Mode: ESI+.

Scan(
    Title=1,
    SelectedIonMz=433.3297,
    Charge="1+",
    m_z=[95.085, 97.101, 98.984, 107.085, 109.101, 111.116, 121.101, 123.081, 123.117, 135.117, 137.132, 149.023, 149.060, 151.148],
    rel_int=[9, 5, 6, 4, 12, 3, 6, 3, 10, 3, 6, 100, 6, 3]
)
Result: Fragments with one fitting formula: 137.132 C10H17+, 123.117 C9H15+, 121.101 C9H13+, 109.101 C8H13+, 95.085 C7H11+. Eluted at 2899 s.

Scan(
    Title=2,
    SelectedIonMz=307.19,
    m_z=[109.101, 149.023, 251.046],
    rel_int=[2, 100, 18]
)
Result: Unassigned. Eluted at 2803 s.

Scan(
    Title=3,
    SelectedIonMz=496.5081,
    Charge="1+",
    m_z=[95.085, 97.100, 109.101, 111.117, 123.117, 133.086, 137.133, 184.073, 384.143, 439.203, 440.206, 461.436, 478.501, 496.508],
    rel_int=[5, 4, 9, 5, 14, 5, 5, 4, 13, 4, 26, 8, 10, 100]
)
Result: Fragments with one fitting formula: 137.133 C10H17+, 133.086 C6H13O3+, 123.117 C9H15+, 111.117 C8H15+, 109.101 C8H13+, 97.100 C7H13+, 95.085 C7H11+. Often a marker: 133.086 (polyethylene glycol unit); isomers are possible. Eluted at 2894 s.

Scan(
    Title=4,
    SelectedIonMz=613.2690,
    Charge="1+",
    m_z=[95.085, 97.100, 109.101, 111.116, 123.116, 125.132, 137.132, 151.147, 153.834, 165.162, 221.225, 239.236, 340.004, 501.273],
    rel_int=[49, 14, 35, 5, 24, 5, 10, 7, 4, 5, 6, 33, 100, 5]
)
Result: Fragments with one fitting formula: 151.147 C11H19+, 137.132 C10H17+, 123.116 C9H15+, 109.101 C8H13+, 97.100 C7H13+, 95.085 C7H11+. Eluted at 2778 s.

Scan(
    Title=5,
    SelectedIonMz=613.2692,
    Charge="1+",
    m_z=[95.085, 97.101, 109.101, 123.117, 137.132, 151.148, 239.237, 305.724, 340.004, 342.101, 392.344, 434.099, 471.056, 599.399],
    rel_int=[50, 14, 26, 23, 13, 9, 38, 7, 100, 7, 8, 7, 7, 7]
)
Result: Fragments with one fitting formula: 151.148 C11H19+, 137.132 C10H17+, 123.117 C9H15+, 109.101 C8H13+, 97.101 C7H13+, 95.085 C7H11+. Eluted at 2902 s.

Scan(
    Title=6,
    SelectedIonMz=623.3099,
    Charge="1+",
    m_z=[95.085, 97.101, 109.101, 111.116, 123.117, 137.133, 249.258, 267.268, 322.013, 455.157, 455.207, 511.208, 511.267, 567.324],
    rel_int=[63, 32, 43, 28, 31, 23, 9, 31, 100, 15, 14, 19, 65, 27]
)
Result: Fragments with one fitting formula: 137.133 C10H17+, 123.117 C9H15+, 111.116 C8H15+, 109.101 C8H13+, 97.101 C7H13+, 95.085 C7H11+. Eluted at 2810 s.

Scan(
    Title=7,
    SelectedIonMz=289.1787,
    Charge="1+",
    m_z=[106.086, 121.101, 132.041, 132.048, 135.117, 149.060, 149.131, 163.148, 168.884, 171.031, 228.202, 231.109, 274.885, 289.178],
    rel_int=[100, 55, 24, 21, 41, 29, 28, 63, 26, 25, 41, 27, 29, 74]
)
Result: Fragments with one fitting formula: 163.148 C12H19+, 149.131 C11H17+, 135.117 C10H15+, 121.101 C9H13+. Eluted at 2812 s.

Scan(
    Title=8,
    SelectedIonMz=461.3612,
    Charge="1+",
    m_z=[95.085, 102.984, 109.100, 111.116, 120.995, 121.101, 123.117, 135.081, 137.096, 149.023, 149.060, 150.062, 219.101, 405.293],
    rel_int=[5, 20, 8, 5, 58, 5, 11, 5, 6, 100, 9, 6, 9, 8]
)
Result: Fragments with one fitting formula: 137.096 C9H13O+, 123.117 C9H15+, 121.101 C9H13+, 109.100 C8H13+, 95.085 C7H11+. Eluted at 2758 s.

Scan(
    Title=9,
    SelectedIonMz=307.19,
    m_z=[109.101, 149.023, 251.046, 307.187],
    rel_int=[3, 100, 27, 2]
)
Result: Unknown. Eluted at 2722 s.

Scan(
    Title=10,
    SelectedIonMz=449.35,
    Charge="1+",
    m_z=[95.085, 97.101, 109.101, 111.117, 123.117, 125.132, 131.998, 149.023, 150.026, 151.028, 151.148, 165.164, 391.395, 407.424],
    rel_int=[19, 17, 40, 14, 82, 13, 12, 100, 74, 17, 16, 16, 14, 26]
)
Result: Fragments with one fitting formula: 165.164 C12H21+, 151.148 C11H19+, 125.132 C9H17+, 123.117 C9H15+, 111.117 C8H15+, 109.101 C8H13+, 97.101 C7H13+, 95.085 C7H11+. Eluted at 2713 s.

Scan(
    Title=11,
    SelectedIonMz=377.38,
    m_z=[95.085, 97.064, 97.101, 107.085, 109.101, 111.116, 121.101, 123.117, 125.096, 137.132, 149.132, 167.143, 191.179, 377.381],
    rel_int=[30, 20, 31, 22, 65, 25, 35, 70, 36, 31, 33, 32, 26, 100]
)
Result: Fragments with one fitting formula: 167.143 C11H19O+, 149.132 C11H17+, 137.132 C10H17+, 125.096 C8H13O+, 123.117 C9H15+, 121.101 C9H13+, 111.116 C8H15+, 109.101 C8H13+, 107.085 C8H11+, 97.101 C7H13+, 97.064 C6H9O+, 95.085 C7H11+. Eluted at 2893 s.

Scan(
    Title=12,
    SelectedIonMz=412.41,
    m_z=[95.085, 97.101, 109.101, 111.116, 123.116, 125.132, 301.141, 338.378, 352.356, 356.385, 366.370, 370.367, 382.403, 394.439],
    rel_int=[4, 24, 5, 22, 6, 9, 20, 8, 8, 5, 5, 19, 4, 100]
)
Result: Fragments with one fitting formula: 125.132 C9H17+, 123.116 C9H15+, 111.116 C8H15+, 97.101 C7H13+. Eluted at 2700 s.

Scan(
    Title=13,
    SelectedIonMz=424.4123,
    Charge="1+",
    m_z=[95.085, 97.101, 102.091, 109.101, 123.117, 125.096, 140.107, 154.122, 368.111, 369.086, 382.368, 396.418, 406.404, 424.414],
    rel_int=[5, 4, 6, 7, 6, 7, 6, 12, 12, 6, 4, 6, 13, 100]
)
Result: Fragments with one fitting formula: 154.122 C9H16NO+, 140.107 C8H14NO+, 123.117 C9H15+, 109.101 C8H13+, 97.101 C7H13+, 95.085 C7H11+. Eluted at 2772 s.

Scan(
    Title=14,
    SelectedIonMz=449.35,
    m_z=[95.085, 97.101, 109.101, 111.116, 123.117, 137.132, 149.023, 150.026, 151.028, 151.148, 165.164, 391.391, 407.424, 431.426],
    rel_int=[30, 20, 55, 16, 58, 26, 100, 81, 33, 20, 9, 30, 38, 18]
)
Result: Fragments with one fitting formula: 165.164 C12H21+, 151.148 C11H19+, 137.132 C10H17+, 123.117 C9H15+, 111.116 C8H15+, 109.101 C8H13+, 97.101 C7H13+, 95.085 C7H11+. Eluted at 2778 s.

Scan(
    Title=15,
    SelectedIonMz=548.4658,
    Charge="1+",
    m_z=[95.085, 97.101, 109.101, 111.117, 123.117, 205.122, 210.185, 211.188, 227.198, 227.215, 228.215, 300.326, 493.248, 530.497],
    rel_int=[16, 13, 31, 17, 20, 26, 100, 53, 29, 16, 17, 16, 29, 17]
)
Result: Fragments with one fitting formula: 123.117 C9H15+, 111.117 C8H15+, 109.101 C8H13+, 97.101 C7H13+, 95.085 C7H11+. Eluted at 2873 s.

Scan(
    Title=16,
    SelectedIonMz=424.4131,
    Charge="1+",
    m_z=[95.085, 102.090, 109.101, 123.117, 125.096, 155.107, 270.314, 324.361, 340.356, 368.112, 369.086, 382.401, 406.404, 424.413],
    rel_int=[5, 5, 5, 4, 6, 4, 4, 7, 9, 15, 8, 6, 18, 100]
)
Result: Fragments with one fitting formula: 155.107 C9H15O2+, 125.096 C8H13O+, 123.117 C9H15+, 109.101 C8H13+, 95.085 C7H11+. Eluted at 2836 s.

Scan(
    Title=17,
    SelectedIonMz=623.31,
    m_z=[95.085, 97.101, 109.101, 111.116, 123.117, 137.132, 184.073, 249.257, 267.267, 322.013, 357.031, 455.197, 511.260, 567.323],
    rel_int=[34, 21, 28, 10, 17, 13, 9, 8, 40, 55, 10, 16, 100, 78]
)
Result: Fragments with one fitting formula: 137.132 C10H17+, 123.117 C9H15+, 111.116 C8H15+, 109.101 C8H13+, 97.101 C7H13+, 95.085 C7H11+. Eluted at 2751 s.

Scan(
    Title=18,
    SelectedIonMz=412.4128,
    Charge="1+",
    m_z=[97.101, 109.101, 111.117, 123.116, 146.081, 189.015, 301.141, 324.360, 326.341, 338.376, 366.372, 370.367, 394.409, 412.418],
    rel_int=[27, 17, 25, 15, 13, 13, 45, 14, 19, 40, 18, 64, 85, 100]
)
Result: Fragments with one fitting formula: 146.081 C6H12NO3+, 123.116 C9H15+, 111.117 C8H15+, 109.101 C8H13+, 97.101 C7H13+. Eluted at 2762 s.

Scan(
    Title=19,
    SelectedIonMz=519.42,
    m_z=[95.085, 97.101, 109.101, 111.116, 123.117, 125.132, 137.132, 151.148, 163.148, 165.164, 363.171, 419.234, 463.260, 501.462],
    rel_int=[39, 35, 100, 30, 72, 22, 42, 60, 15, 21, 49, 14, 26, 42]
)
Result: Fragments with one fitting formula: 165.164 C12H21+, 163.148 C12H19+, 151.148 C11H19+, 137.132 C10H17+, 125.132 C9H17+, 123.117 C9H15+, 111.116 C8H15+, 109.101 C8H13+, 97.101 C7H13+, 95.085 C7H11+. Eluted at 2792 s.

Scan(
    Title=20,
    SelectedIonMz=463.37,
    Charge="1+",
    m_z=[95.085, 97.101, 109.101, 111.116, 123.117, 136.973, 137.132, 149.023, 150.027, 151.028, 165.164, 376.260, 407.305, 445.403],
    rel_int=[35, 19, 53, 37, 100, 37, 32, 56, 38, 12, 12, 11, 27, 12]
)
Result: Fragments with one fitting formula: 165.164 C12H21+, 137.132 C10H17+, 123.117 C9H15+, 111.116 C8H15+, 109.101 C8H13+, 97.101 C7H13+, 95.085 C7H11+. Eluted at 2861 s.

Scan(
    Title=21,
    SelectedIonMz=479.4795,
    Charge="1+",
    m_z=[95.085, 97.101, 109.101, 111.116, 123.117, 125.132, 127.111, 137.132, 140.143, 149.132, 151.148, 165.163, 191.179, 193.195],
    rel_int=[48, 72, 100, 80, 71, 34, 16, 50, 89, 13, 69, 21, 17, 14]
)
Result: Fragments with one fitting formula: 165.163 C12H21+, 151.148 C11H19+, 149.132 C11H17+, 140.143 C9H18N+, 137.132 C10H17+, 127.111 C8H15O+, 125.132 C9H17+, 123.117 C9H15+, 111.116 C8H15+, 109.101 C8H13+, 97.101 C7H13+, 95.085 C7H11+. Eluted at 2833 s.

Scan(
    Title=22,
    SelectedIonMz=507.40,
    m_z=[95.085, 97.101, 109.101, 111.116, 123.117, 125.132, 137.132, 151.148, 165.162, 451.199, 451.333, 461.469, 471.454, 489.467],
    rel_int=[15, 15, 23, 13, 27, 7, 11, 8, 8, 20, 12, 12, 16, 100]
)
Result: Fragments with one fitting formula: 151.148 C11H19+, 137.132 C10H17+, 125.132 C9H17+, 123.117 C9H15+, 111.116 C8H15+, 109.101 C8H13+, 97.101 C7H13+, 95.085 C7H11+. Eluted at 2864 s.

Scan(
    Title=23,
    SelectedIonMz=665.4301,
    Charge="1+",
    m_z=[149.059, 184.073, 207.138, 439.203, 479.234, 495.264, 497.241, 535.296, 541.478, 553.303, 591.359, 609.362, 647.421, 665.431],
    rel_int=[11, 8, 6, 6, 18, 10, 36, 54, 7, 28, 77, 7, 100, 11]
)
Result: Unassigned. Eluted at 2860 s.

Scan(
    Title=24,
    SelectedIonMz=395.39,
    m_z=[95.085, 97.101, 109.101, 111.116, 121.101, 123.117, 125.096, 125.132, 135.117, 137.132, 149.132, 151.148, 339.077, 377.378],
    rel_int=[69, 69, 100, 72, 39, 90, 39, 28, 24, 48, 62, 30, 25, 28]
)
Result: Fragments with one fitting formula: 151.148 C11H19+, 149.132 C11H17+, 137.132 C10H17+, 135.117 C10H15+, 125.132 C9H17+, 125.096 C8H13O+, 123.117 C9H15+, 121.101 C9H13+, 111.116 C8H15+, 109.101 C8H13+, 97.101 C7H13+, 95.085 C7H11+. Eluted at 2827 s.

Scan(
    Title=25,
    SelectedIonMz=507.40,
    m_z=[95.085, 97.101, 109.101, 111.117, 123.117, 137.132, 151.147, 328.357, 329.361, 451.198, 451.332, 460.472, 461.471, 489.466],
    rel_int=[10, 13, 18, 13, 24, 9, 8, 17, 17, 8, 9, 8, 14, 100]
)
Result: Fragments with one fitting formula: 151.147 C11H19+, 137.132 C10H17+, 123.117 C9H15+, 111.117 C8H15+, 109.101 C8H13+, 97.101 C7H13+, 95.085 C7H11+. Eluted at 2791 s.

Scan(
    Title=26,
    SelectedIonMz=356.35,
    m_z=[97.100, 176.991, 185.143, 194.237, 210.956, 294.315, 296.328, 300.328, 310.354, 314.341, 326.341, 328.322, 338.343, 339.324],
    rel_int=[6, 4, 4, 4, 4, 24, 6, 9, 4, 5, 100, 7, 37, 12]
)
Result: Fragments with one fitting formula: 97.100 C7H13+. Eluted at 2673 s.

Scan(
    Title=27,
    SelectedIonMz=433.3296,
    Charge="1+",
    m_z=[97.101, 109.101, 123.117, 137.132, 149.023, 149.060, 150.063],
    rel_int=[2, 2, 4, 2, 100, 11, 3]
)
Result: Unknown. Eluted at 2707 s.

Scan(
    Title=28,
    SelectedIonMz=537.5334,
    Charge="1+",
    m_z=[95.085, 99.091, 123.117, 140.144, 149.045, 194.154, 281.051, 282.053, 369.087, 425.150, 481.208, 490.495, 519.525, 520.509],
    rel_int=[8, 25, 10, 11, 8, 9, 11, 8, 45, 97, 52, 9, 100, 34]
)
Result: Fragments with one fitting formula: 140.144 C9H18N+, 123.117 C9H15+, 99.091 C5H11N2+, 95.085 C7H11+. Eluted at 2917 s.

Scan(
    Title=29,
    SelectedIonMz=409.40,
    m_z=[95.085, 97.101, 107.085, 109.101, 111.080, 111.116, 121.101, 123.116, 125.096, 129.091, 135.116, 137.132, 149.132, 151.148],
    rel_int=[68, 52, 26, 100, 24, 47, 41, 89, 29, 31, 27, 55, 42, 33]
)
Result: Fragments with one fitting formula: 151.148 C11H19+, 149.132 C11H17+, 137.132 C10H17+, 135.116 C10H15+, 129.091 C7H13O2+, 125.096 C8H13O+, 123.116 C9H15+, 121.101 C9H13+, 111.116 C8H15+, 111.080 C7H11O+, 109.101 C8H13+, 107.085 C8H11+, 97.101 C7H13+, 95.085 C7H11+. Eluted at 2774 s.

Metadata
Organism or sample type: Homo sapiens
Mass spectrometer: LTQ Orbitrap Velos
Preparation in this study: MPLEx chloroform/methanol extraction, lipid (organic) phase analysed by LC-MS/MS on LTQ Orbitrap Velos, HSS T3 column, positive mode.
Sample: method: lipidomics, positive mode, HSS T3 column, LTQ Orbitrap Velos; treatment: icMERS-CoV infection; time: 36 h; material: primary human microvascular endothelial cells; extract: MPLEx chloroform phase (lipids)
Dataset: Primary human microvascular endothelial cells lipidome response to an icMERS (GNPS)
